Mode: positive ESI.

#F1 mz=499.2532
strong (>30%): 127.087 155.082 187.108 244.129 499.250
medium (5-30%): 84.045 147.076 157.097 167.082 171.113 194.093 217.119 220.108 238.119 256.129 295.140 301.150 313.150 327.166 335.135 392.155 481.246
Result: Likely formula C21H34N6O8 ([M+H]+, ion C21H35N6O8+). This scan alone may not settle the call. Estimated probability 0.79. RT 34 s.
Annotated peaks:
84.045: C4H6NO+
127.087: C6H11N2O+
147.076: C5H11N2O3+
155.082: C7H11N2O2+
157.097: C7H13N2O2+
167.082: C8H11N2O2+
171.113: C8H15N2O2+
187.108: C8H15N2O3+
194.093: C9H12N3O2+
217.119: C9H17N2O4+
220.108: C11H14N3O2+
238.119: C11H16N3O3+
244.129: C10H18N3O4+
256.129: C11H18N3O4+
301.150: C12H21N4O5+
313.150: C13H21N4O5+
327.166: C14H23N4O5+
335.135: C15H19N4O5+
499.250: C21H35N6O8+ (precursor)

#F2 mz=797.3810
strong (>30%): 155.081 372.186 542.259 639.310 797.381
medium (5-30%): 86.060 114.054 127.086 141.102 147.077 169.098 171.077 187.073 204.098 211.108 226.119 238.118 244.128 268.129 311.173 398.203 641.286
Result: Likely formula C33H52N10O13 ([M+H]+, ion C33H53N10O13+). Estimated probability 0.78. RT 36 s.
Annotated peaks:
86.060: C4H8NO+
114.054: C5H8NO2+
127.086: C6H11N2O+
141.102: C7H13N2O+
147.077: C5H11N2O3+
155.081: C7H11N2O2+
169.098: C8H13N2O2+
171.077: C7H11N2O3+
187.073: C8H7N6+
211.108: C10H15N2O3+
226.119: C10H16N3O3+
238.118: C11H16N3O3+
244.128: C8H16N6O3+•
268.129: C12H18N3O4+
372.186: C14H30NO10+
639.310: C27H43N8O10+
641.286: C21H41N10O13+
797.381: C33H53N10O13+ (precursor)

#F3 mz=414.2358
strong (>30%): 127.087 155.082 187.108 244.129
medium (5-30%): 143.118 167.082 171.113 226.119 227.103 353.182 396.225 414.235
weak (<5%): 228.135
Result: Likely CC(N)C(=O)NC(C(=O)NCC(=O)N1CCCC1C(=O)NC(C)C(=O)O)C(C)C or a close isomer (C18H31N5O6, [M+H]+). Class: Polypeptides. Estimated probability 0.73. RT 36 s.
Annotated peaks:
127.087: C6H11N2O+
143.118: C7H15N2O+
155.082: C7H11N2O2+
167.082: C8H11N2O2+
171.113: C8H15N2O2+
187.108: C8H15N2O3+
226.119: C10H16N3O3+
227.103: C10H15N2O4+
244.129: C10H18N3O4+
353.182: C16H25N4O5+
396.225: C18H30N5O5+
414.235: C18H32N5O6+ (precursor)
Ranked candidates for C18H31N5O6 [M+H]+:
CC(N)C(=O)NC(C(=O)NCC(=O)N1CCCC1C(=O)NC(C)C(=O)O)C(C)C, p=73%
other, p=27%

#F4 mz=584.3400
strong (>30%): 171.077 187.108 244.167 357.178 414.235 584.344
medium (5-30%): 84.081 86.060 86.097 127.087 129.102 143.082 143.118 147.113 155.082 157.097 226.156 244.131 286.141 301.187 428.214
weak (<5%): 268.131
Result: Low-mass fragments fit 171.077 C7H11N2O3+, 157.097 C7H13N2O2+, 155.082 C7H11N2O2+, 147.113 C6H15N2O2+, 143.118 C7H15N2O+, 143.082 C6H11N2O2+, 129.102 C6H13N2O+, 127.087 C6H11N2O+, 86.097 C5H12N+, 86.060 C4H8NO+, 84.081 C5H10N+. No formula scored well. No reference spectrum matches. RT 37 s.

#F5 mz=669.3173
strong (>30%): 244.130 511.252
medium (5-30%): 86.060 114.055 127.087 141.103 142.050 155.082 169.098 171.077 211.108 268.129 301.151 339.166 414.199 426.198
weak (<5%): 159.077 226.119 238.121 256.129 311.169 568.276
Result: Low-mass fragments fit 171.077 C7H11N2O3+, 169.098 C8H13N2O2+, 155.082 C7H11N2O2+, 142.050 C6H8NO3+, 141.103 C7H13N2O+, 127.087 C6H11N2O+, 114.055 C5H8NO2+, 86.060 C4H8NO+. No formula scored well. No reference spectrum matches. RT 37 s.

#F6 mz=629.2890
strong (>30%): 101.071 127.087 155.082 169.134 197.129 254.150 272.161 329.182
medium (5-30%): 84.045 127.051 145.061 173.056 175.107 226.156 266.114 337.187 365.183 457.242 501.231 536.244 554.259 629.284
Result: Likely formula C25H40N8O11 ([M+H]+, ion C25H41N8O11+). Estimated probability 0.82. RT 38 s.
Annotated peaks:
84.045: C4H6NO+
101.071: C4H9N2O+
127.051: C5H7N2O2+
127.087: C6H11N2O+
145.061: C5H9N2O3+
155.082: C7H11N2O2+
169.134: C9H17N2O+
173.056: C6H9N2O4+
175.107: C7H15N2O3+
197.129: C10H17N2O2+
226.156: C11H20N3O2+
254.150: C12H20N3O3+
266.114: C12H16N3O4+
272.161: C12H22N3O4+
365.183: C17H25N4O5+
501.231: C20H33N6O9+
536.244: C20H36N6O11+•
629.284: C25H41N8O11+ (precursor)
Ranked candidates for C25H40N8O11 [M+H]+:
CC(C)C(NC(=O)C1CCCN1C(=O)CNC(=O)C(CCC(N)=O)NC(=O)C(CC(=O)O)NC(=O)CN)C(=O)NCC(=O)O (in silico), p=17%
other, p=83%

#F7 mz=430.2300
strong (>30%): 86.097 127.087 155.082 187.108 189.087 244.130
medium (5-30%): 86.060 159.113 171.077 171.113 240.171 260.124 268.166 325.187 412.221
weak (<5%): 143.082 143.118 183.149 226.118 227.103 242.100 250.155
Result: Likely formula C18H31N5O7 ([M+H]+, ion C18H32N5O7+). Class: Polypeptides. Estimated probability 0.75. RT 39 s.
Annotated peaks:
86.060: C4H8NO+
86.097: C5H12N+
127.087: C6H11N2O+
155.082: C7H11N2O2+
159.113: C7H15N2O2+
171.077: C7H11N2O3+
171.113: C8H15N2O2+
183.149: C10H19N2O+
187.108: C8H15N2O3+
189.087: C7H13N2O4+
226.118: C10H16N3O3+
240.171: C12H22N3O2+
244.130: C10H18N3O4+
260.124: C10H18N3O5+
268.166: C13H22N3O3+
325.187: C15H25N4O4+
412.221: C18H30N5O6+
Ranked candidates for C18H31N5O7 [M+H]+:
CC(C)CC(NC(=O)C1CCCN1C(=O)CN)C(=O)NCC(=O)NC(CO)C(=O)O, p=7%
CCC(C)C(NC(=O)C1CCCN1C(=O)CN)C(=O)NCC(=O)NC(CO)C(=O)O, p=4%
other, p=89%

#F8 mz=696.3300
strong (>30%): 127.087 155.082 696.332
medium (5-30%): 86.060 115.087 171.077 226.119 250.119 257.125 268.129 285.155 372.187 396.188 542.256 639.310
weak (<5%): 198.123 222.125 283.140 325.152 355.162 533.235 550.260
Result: Likely formula C29H45N9O11 ([M+H]+, ion C29H46N9O11+). Estimated probability 0.85. RT 40 s.
Annotated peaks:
86.060: C4H8NO+
115.087: C5H11N2O+
127.087: C6H11N2O+
155.082: C7H11N2O2+
171.077: C7H11N2O3+
226.119: C10H16N3O3+
250.119: C12H16N3O3+
257.125: C10H17N4O4+
268.129: C12H18N3O4+
285.155: C11H25O8+
639.310: C27H43N8O10+
696.332: C29H46N9O11+ (precursor)
Ranked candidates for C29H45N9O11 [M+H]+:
CC(NC(=O)CNC(=O)C(CCC(N)=O)NC(=O)C1CCCN1C(=O)CNC(=O)C1CC(O)CN1C(=O)C1CCCN1C(=O)CN)C(=O)O (in silico), p=21%
other, p=79%

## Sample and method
Species: Pseudomonas sp. 1606 and Bacillus
Acquired on: Q Exactive
Preparation in this study: Bacteria grown on solid KB agar; agar extracts analysed by LC-MS/MS on a Q Exactive.
Run details: time: 24 h
Dataset: Pseud Bac interaction
Keywords: Bacterial interactions
